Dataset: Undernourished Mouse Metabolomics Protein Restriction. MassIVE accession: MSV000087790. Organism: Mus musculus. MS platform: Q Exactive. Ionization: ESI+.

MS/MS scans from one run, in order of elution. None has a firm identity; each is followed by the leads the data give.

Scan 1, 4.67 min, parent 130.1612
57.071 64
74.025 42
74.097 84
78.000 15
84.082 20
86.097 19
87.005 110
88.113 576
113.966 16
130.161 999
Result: Precursor loses C3H6 to 88.113, C4H8 to 74.097. By mass alone: 74.097 C4H12N+, 57.071 C4H9+. Formula: undetermined. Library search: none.

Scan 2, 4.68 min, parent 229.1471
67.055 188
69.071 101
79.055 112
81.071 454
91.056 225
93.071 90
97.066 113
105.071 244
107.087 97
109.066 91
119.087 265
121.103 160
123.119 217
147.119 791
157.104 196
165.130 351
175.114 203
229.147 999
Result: Precursor loses 3 H2O to 175.114, CH2O2 + H2O to 165.130. By mass alone: 81.071 C6H9+, 79.055 C6H7+, 67.055 C5H7+. Formula: undetermined. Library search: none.

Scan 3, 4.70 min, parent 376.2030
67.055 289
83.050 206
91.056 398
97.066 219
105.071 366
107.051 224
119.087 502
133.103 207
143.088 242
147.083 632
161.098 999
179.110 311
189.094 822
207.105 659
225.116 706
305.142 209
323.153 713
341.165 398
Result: Precursor loses H2O + NH3 to 341.165. By mass alone: 83.050 C5H7O+, 67.055 C5H7+. Formula: undetermined. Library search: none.

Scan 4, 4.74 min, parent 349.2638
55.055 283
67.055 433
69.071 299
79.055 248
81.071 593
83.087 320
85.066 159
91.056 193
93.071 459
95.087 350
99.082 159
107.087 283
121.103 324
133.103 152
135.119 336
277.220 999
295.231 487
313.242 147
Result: Precursor loses 2 H2O to 313.242, 3 H2O to 295.231. By mass alone: 81.071 C6H9+, 69.071 C5H9+, 67.055 C5H7+. Formula: undetermined. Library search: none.

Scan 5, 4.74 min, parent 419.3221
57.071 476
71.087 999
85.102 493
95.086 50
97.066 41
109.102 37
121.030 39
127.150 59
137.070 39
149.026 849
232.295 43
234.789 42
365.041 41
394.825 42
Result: By mass alone: 85.102 C6H13+, 71.087 C5H11+, 57.071 C4H9+. Formula: undetermined. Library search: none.

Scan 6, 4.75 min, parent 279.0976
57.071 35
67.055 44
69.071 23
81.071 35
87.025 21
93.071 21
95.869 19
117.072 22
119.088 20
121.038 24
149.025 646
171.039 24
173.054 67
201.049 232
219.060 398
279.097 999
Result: Precursor loses C6H6 to 201.049. By mass alone: 81.071 C6H9+, 67.055 C5H7+, 57.071 C4H9+. Formula: undetermined. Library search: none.

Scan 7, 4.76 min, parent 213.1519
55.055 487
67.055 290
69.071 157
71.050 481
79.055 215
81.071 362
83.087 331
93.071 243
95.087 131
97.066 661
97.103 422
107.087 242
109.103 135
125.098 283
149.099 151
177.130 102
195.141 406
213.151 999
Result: Precursor loses H2O to 195.141, 2 H2O to 177.130. Formula: undetermined. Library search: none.

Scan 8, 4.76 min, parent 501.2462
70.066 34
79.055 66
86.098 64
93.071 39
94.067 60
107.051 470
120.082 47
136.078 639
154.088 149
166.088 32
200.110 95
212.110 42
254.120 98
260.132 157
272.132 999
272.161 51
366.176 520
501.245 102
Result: Tentative composition C24H33N6O6+. This spectrum alone may not be enough to confirm it. Estimated probability 0.66.
Ranked candidates for C24H32N6O6 [M+H]+: CC(O)C(NC(=O)C(N)Cc1cnc[nH]1)C(=O)N1CCCC1C(=O)NC(Cc1ccccc1)C(=O)O (in silico) 0.13; not listed 0.87

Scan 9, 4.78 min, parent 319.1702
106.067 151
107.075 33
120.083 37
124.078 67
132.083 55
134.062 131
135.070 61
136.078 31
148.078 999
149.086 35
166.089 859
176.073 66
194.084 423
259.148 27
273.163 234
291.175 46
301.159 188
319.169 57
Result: Precursor loses H2O to 301.159, CH2O2 to 273.163. Formula: undetermined. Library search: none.

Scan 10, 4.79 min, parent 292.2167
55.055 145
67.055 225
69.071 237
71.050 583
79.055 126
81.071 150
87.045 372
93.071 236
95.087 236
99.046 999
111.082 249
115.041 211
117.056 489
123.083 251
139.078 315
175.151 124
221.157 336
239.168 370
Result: By mass alone: 71.050 C4H7O+, 69.071 C5H9+, 67.055 C5H7+. Formula: undetermined. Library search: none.

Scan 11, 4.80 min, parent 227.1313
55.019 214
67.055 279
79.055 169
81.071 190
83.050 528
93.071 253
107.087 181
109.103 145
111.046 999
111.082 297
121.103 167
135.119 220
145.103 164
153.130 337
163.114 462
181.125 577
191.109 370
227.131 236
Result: Precursor loses 2 H2O to 191.109, CH2O2 to 181.125, CH2O2 + H2O to 163.114, C2H2O3 to 153.130. By mass alone: 81.071 C6H9+, 79.055 C6H7+, 67.055 C5H7+. Formula: undetermined. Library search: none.

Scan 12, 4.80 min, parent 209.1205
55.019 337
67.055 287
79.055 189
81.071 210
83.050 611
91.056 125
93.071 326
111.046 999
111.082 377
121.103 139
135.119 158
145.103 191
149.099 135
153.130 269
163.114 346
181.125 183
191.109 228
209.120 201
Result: Precursor loses H2O to 191.109, CO to 181.125, CH2O2 to 163.114, CH2O2 + H2O to 145.103. Formula: undetermined. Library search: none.

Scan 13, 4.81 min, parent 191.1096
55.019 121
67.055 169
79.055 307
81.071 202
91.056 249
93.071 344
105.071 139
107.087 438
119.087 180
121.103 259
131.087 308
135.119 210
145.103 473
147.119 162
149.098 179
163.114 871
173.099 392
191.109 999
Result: Precursor loses H2O to 173.099, CO to 163.114, CH2O2 to 145.103, C2H4O2 to 131.087. By mass alone: 79.055 C6H7+, 67.055 C5H7+, 55.019 C3H3O+. Formula: undetermined. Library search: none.

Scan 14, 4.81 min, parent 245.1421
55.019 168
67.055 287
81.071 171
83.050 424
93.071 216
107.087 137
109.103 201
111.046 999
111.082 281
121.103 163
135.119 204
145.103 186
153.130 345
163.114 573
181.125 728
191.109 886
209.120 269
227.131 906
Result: Precursor loses H2O to 227.131, 2 H2O to 209.120, 3 H2O to 191.109, CH2O2 + H2O to 181.125. By mass alone: 83.050 C5H7O+, 67.055 C5H7+, 55.019 C3H3O+. Formula: undetermined. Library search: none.

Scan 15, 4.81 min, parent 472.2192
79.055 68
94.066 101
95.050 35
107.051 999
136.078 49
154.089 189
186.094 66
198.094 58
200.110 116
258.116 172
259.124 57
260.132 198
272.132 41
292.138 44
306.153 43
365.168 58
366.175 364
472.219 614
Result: Composition C22H34NO10+; not identified further. This scan alone may not settle the call.
